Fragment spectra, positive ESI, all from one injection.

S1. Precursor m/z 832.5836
> 184.0727 [2]
> 549.4950 [1]
> 575.5059 [1]
> 601.5304 [1]
> 627.5225 [1]
> 649.5184 [9]
> 773.5136 [10] "C43H75NaO8P+ loss of C3H9N"
> 829.9365 [1]
> 832.5836 [100] "precursor"
Assignment: Ion C46H84NNaO8P+, likely [M+Na]+ of C46H84NO8P; structure open. Likely class: Glycerophospholipids. (p = 0.78). tR 9.5 min.

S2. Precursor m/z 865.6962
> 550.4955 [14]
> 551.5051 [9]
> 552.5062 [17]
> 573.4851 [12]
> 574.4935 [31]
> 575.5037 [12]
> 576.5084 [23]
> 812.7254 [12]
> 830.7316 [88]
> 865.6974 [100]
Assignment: Tentative composition C53H94NaO7+. This ion alone may not settle the call. tR 9.2 min.

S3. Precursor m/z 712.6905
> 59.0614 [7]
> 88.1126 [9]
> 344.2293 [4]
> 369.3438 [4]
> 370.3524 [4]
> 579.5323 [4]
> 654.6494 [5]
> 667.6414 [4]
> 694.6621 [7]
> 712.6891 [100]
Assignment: By mass alone: 88.1126 C5H14N+, 59.0614 C2H7N2+. Formula: undetermined. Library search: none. tR 8.4 min.

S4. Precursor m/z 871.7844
> 572.4761 [9]
> 573.4883 [49] "C37H65O4+"
> 574.4921 [100]
> 575.5043 [12] "C37H67O4+"
> 576.5076 [25]
> 597.4865 [8]
> 598.4926 [20]
> 599.5033 [26] "C39H67O4+"
> 600.5077 [61]
> 854.7330 [58]
Assignment: Tentative composition C56H103O6+. This ion alone may not settle the call. (p = 0.54). tR 9.9 min.

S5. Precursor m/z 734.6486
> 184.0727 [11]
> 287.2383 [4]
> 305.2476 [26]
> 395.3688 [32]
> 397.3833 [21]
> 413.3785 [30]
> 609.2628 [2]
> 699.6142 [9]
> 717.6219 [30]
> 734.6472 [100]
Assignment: Losses from the precursor: NH3 to 717.6219, H2O + NH3 to 699.6142. Formula: undetermined. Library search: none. tR 9.5 min.

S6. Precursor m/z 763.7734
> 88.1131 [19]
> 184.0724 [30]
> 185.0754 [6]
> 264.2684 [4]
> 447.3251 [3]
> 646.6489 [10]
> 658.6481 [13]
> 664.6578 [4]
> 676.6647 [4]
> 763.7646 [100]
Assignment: By mass alone: 88.1131 C5H14N+. Formula: undetermined. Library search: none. tR 8.9 min.

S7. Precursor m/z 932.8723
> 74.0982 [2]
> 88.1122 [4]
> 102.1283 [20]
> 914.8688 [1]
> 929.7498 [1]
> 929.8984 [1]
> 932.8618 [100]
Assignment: Tentative composition C59H114NO6+. (p = 0.80). tR 10.4 min.

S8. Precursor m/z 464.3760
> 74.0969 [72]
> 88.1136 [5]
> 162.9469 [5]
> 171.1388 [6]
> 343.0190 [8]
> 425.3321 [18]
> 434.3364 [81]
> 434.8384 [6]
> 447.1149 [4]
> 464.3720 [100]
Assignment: Tentative composition C28H50NO4+. This scan alone may not settle the call. tR 8.5 min.

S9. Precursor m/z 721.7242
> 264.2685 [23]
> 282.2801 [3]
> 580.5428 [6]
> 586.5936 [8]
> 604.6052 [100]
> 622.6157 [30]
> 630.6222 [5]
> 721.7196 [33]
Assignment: Tentative formulas, best first: C46H93N2O3+ (score 0.12, explains 77%). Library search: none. tR 8.4 min.

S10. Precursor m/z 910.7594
> 88.1133 [2]
> 575.5044 [39] "C37H67O4+"
> 589.4833 [2] "C37H65O5+"
> 599.5026 [3] "C39H67O4+"
> 601.5231 [4] "C39H69O4+"
> 603.5361 [4] "C39H71O4+"
> 623.5045 [14] "C41H67O4+"
> 625.5236 [4] "C41H69O4+"
> 893.7288 [8] "C57H97O7+ loss of NH3"
> 910.7523 [100] "precursor"
Assignment: Ion C57H100NO7+, likely [M+NH4]+ of C57H96O7; structure open. Likely class: Glycerolipids. (p = 0.91). tR 9.6 min.

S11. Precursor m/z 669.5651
> 147.1152 [1]
> 161.1318 [3] "C12H17+"
> 175.1476 [3] "C13H19+"
> 189.1622 [1]
> 243.2065 [4]
> 257.2250 [1]
> 301.2162 [4] "C20H29O2+"
> 367.3372 [4] "C27H43+"
> 369.3507 [59] "C27H45+"
> 669.5629 [100] "precursor"
Assignment: [M+H]+ of C47H72O2; a weak lead is CC(C=CC1=C(C)CCCC1(C)C)=CC=CC(C)=CC(=O)OC1CCC2(C)C(=CCC3C2CCC2(C)C(C(C)CCCC(C)C)CCC32)C1 or something close to it. (p = 0.50). tR 9.0 min.
Ranked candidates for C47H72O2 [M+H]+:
  CC(C=CC1=C(C)CCCC1(C)C)=CC=CC(C)=CC(=O)OC1CCC2(C)C(=CCC3C2CCC2(C)C(C(C)CCCC(C)C)CCC32)C1, p=0.26
  CC(C=CC1=C(C)CCCC1(C)C)=CC=CC(C)=CC(=O)OC1CCC2(C)C(=CCC3C4CC(C(C)CCCC(C)C)CC4(C)CCC32)C1, p=0.11
  not listed, p=0.63

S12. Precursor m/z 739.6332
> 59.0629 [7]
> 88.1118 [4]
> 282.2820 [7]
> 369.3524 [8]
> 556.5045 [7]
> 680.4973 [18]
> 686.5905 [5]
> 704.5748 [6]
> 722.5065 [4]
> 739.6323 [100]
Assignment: By mass alone: 88.1118 C5H14N+. Formula: undetermined. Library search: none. tR 8.6 min.

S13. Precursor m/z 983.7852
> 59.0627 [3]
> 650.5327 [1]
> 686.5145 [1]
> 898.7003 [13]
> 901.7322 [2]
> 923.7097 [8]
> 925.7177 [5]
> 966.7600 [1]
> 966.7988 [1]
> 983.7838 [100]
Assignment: Losses from the precursor: NH3 to 966.7600. Formula: undetermined. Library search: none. tR 9.8 min.

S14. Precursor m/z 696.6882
> 264.2682 [2] "C18H34N+"
> 282.2792 [3] "C18H36NO+"
> 300.2901 [3] "C18H38NO2+"
> 369.3562 [6]
> 370.3460 [2]
> 579.5418 [2]
> 581.5396 [8]
> 660.6665 [6] "C44H86NO2+ loss of 2 H2O"
> 678.6793 [45] "C44H88NO3+ loss of H2O"
> 696.6881 [100] "precursor"
Assignment: Tentatively the lipid Cer 44:0;O3 (C44H89NO4, [M+H]+). (p = 0.64). tR 9.1 min.

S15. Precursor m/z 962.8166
> 88.1127 [10]
> 601.5190 [1] "C39H69O4+"
> 615.4971 [1] "C39H67O5+"
> 623.5021 [1] "C41H67O4+"
> 649.5175 [2] "C43H69O4+"
> 651.5322 [13] "C43H71O4+"
> 653.5496 [1]
> 927.8088 [1]
> 945.7581 [4]
> 962.8187 [100] "precursor"
Assignment: Tentative composition C62H108NO6+. (p = 0.57). tR 9.7 min.

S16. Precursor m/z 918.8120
> 599.5042 [10]
> 601.5201 [23] "C39H69O4+"
> 603.5355 [19] "C39H71O4+"
> 605.5524 [4] "C39H73O4+"
> 617.5223 [2]
> 619.5215 [4]
> 865.7672 [3] "C57H101O5+ loss of 2 H2O + NH3"
> 883.7781 [67] "C57H103O6+ loss of H2O + NH3"
> 901.7845 [8] "C57H105O7+ loss of NH3"
> 918.8087 [100] "precursor"
Assignment: Tentative composition C57H108NO7+. tR 9.5 min.

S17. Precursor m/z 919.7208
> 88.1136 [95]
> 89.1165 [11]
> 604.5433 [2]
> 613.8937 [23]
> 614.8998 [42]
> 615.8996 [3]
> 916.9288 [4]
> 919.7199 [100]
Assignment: Tentative composition C57H100KO6+. This ion alone may not settle the call. tR 10.3 min.

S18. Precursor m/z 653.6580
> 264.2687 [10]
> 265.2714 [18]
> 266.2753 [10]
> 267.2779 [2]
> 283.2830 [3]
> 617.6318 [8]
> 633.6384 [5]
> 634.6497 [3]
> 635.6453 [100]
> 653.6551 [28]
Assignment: Losses from the precursor: H2O to 635.6453. Tentative formulas, best first: C41H85N2O3+ (score 0.78, explains 54%); C46H85O+ (score 0.22, explains 30%). Top candidate: [M+H]+ of C41H84N2O3. Assuming C41H85N2O3+: peaks explained: 635.6453 C41H83N2O2+, 617.6318 C41H81N2O+, 264.2687 C18H34N+. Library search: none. tR 8.9 min.

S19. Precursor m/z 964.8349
> 88.1127 [14] "C5H14N+"
> 603.5303 [1]
> 649.5210 [1] "C43H69O4+"
> 651.5303 [1]
> 651.5535 [1]
> 653.5411 [1]
> 947.7715 [1]
> 964.8307 [100] "precursor"
Assignment: Tentative composition C62H110NO6+. This scan alone may not settle the call. (p = 0.70). tR 9.9 min.

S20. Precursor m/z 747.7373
> 184.0716 [3]
> 262.2542 [11] "C18H32N+"
> 264.2688 [10] "C18H34N+"
> 369.3549 [8] "C27H45+"
> 370.3560 [10]
> 612.6151 [11]
> 630.6209 [100] "C42H80NO2+"
> 648.6331 [42] "C42H82NO3+ loss of C6H13N"
> 712.5765 [3]
> 747.7324 [32] "precursor"
Assignment: Tentatively the lipid Cer 48:3;O2 (C48H91NO3, [M+NH4]+). (p = 0.62). tR 8.5 min.

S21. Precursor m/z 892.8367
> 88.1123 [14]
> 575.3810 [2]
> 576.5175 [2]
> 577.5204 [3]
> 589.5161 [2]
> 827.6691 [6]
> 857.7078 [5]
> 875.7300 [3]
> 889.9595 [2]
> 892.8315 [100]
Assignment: Tentative composition C56H110NO6+. tR 10.3 min.

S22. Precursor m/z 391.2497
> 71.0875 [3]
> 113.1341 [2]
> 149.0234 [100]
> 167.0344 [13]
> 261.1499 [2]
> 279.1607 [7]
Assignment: Tentative formulas, best first: C23H35O5+ (score 0.74, explains 87%). Top candidate: [M+H]+ of C23H34O5. Assuming C23H35O5+: fragments: 279.1607 C16H23O4+, 167.0344 C8H7O4+, 149.0234 C8H5O3+. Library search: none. tR 8.5 min.

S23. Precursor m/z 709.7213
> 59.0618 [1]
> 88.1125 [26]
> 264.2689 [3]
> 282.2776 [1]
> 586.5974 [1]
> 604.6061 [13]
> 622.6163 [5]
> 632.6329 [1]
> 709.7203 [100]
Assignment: By mass alone: 88.1125 C5H14N+. Tentative formulas, best first: C45H93N2O3+ (score 0.12, explains 73%). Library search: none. tR 8.4 min.

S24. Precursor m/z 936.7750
> 575.5052 [91] "C37H67O4+"
> 591.4992 [10] "C37H67O5+"
> 599.5023 [7] "C39H67O4+"
> 615.4987 [12] "C39H67O5+"
> 617.5151 [10] "C39H69O5+"
> 621.4889 [8] "C41H65O4+"
> 623.5002 [9] "C41H67O4+"
> 645.4940 [9]
> 901.7281 [100] "C59H97O6+ loss of H2O + NH3"
> 919.7403 [26] "C59H99O7+ loss of NH3"
Assignment: Tentative composition C59H102NO7+. tR 9.1 min.

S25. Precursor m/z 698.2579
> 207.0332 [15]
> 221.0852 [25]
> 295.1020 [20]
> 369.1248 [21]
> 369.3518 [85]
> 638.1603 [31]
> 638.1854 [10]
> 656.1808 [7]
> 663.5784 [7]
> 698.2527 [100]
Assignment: Reads as siloxane background ion. This scan alone may not settle the call. (p = 0.93). tR 8.7 min.

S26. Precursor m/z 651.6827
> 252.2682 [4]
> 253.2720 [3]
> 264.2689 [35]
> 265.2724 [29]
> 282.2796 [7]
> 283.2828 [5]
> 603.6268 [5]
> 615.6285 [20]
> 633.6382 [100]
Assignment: Tentative formulas, best first: C42H87N2O2+ (score 0.11, explains 67%). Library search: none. tR 8.9 min.

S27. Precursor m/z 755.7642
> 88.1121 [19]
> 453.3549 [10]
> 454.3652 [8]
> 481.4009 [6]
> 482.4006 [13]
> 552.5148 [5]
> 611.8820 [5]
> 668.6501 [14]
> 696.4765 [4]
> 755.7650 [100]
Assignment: By mass alone: 88.1121 C5H14N+. Formula: undetermined. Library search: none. tR 8.7 min.

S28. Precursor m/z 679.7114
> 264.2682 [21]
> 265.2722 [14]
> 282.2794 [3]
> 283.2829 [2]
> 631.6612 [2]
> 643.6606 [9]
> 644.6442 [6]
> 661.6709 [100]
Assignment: Tentative formulas, best first: C44H91N2O2+ (score 0.29, explains 72%). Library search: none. tR 9.3 min.

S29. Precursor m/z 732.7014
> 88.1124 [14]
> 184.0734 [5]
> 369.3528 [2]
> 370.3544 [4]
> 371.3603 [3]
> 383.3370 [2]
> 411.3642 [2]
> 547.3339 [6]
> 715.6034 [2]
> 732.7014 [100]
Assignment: By mass alone: 88.1124 C5H14N+. Formula: undetermined. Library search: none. tR 9.1 min.

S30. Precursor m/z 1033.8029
> 59.0624 [3]
> 647.5170 [3]
> 938.5513 [7]
> 948.7134 [20] "C62H94NO6+ loss of C5H11N"
> 973.7343 [23]
> 975.7190 [6] "C63H95N2O6+ loss of C4H10"
> 975.7552 [9] "C64H99N2O5+ loss of C3H6O"
> 1016.8533 [4]
> 1024.7384 [2]
> 1033.7930 [100] "precursor"
Assignment: Tentative composition C67H105N2O6+. This ion alone may not settle the call. (p = 0.70). tR 9.8 min.

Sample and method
Source: Rattus norvegicus
Treatment: 8 weeks exercise training
Sex: Female
Strain: low responder to training (LRT)
Material: plasma
Time: 106 week of age
Method: RP LC-QTOF
Dataset: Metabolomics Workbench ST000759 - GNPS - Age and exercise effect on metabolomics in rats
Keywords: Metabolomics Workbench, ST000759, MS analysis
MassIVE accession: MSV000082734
